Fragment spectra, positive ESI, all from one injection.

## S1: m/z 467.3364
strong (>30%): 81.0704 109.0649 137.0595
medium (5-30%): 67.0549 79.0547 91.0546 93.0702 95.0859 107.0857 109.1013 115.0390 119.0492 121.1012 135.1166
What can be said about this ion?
Fragments with one fitting formula: 137.0595 C8H9O2+, 135.1166 C10H15+, 121.1012 C9H13+, 115.0390 C5H7O3+, 109.1013 C8H13+, 109.0649 C7H9O+, 107.0857 C8H11+, 95.0859 C7H11+, 93.0702 C7H9+, 91.0546 C7H7+. tR 57.0 min.

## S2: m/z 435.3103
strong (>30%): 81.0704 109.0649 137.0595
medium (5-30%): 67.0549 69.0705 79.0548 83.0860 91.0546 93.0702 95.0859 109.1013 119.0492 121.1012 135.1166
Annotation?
Fragments with one fitting formula: 137.0595 C8H9O2+, 135.1166 C10H15+, 121.1012 C9H13+, 109.1013 C8H13+, 109.0649 C7H9O+, 95.0859 C7H11+, 93.0702 C7H9+, 91.0546 C7H7+. tR 57.0 min.

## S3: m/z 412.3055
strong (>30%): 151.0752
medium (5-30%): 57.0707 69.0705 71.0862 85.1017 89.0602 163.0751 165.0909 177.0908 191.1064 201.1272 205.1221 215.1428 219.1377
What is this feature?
Fragments with one fitting formula: 165.0909 C10H13O2+, 151.0752 C9H11O2+. tR 57.0 min.

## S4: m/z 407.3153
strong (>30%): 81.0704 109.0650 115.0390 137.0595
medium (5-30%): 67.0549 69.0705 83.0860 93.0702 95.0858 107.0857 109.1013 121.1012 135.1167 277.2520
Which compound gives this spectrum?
Fragments with one fitting formula: 137.0595 C8H9O2+, 135.1167 C10H15+, 121.1012 C9H13+, 115.0390 C5H7O3+, 109.1013 C8H13+, 109.0650 C7H9O+, 107.0857 C8H11+, 95.0858 C7H11+, 93.0702 C7H9+. tR 57.0 min.

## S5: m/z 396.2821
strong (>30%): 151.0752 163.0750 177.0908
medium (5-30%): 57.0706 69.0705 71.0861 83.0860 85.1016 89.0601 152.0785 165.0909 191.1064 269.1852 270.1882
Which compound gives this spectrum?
Fragments with one fitting formula: 165.0909 C10H13O2+, 151.0752 C9H11O2+, 89.0601 C4H9O2+. tR 57.0 min.

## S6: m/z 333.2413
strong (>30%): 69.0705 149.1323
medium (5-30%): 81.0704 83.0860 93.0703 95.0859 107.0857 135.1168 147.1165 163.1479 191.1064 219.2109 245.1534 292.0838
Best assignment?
Fragments with one fitting formula: 163.1479 C12H19+, 149.1323 C11H17+, 147.1165 C11H15+, 135.1168 C10H15+, 107.0857 C8H11+. tR 57.1 min.

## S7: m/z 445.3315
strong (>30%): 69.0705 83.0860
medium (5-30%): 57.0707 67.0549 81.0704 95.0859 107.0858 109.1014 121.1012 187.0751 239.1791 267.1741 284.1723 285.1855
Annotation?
Fragments with one fitting formula: 121.1012 C9H13+, 109.1014 C8H13+, 107.0858 C8H11+. tR 57.1 min.

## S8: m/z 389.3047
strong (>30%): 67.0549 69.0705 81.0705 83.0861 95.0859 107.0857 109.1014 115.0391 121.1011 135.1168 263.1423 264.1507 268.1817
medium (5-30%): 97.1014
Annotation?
Fragments with one fitting formula: 135.1168 C10H15+, 121.1011 C9H13+, 115.0391 C5H7O3+, 109.1014 C8H13+, 107.0857 C8H11+, 97.1014 C7H13+. tR 57.1 min.

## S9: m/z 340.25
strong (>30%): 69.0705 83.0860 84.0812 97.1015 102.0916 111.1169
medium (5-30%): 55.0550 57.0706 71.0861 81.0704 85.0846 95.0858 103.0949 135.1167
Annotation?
Fragments with one fitting formula: 135.1167 C10H15+, 111.1169 C8H15+, 102.0916 C5H12NO+, 97.1015 C7H13+, 95.0858 C7H11+. tR 57.2 min.

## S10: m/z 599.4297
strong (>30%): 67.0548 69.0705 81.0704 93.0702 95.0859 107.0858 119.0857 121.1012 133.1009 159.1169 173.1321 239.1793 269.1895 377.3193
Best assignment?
Fragments with one fitting formula: 173.1321 C13H17+, 159.1169 C12H15+, 133.1009 C10H13+, 121.1012 C9H13+, 119.0857 C9H11+, 107.0858 C8H11+, 95.0859 C7H11+, 93.0702 C7H9+. tR 57.2 min.

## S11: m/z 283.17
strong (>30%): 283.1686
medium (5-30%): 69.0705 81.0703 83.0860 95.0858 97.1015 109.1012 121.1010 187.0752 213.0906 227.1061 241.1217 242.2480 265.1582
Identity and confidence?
Fragments with one fitting formula: 121.1010 C9H13+, 109.1012 C8H13+, 97.1015 C7H13+, 95.0858 C7H11+. tR 57.2 min.

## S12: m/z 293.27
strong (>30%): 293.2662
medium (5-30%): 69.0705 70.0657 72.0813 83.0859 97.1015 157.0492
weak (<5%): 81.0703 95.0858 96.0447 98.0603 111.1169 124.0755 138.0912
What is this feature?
Not annotated. tR 57.2 min.

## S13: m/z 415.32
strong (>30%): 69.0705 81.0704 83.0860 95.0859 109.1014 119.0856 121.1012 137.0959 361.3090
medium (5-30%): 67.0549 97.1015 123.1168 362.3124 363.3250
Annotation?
Fragments with one fitting formula: 137.0959 C9H13O+, 123.1168 C9H15+, 121.1012 C9H13+, 119.0856 C9H11+, 109.1014 C8H13+, 97.1015 C7H13+, 95.0859 C7H11+. tR 57.3 min.

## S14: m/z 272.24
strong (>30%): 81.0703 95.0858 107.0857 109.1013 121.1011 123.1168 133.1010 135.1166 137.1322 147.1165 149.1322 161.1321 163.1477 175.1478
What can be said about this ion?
Unassigned. tR 57.3 min.

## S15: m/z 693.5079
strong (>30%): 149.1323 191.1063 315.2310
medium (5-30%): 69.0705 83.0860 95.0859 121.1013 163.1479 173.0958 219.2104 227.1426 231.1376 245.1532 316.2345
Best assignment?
Fragments with one fitting formula: 163.1479 C12H19+, 149.1323 C11H17+, 121.1013 C9H13+, 95.0859 C7H11+. tR 57.4 min.

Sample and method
Sample origin: Aspergillus wentii
Mass spectrometer: Q Exactive
Study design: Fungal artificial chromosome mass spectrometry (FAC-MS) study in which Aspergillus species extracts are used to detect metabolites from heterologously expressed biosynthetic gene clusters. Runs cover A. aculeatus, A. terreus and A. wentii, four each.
Data set: FAC-MS A terreus
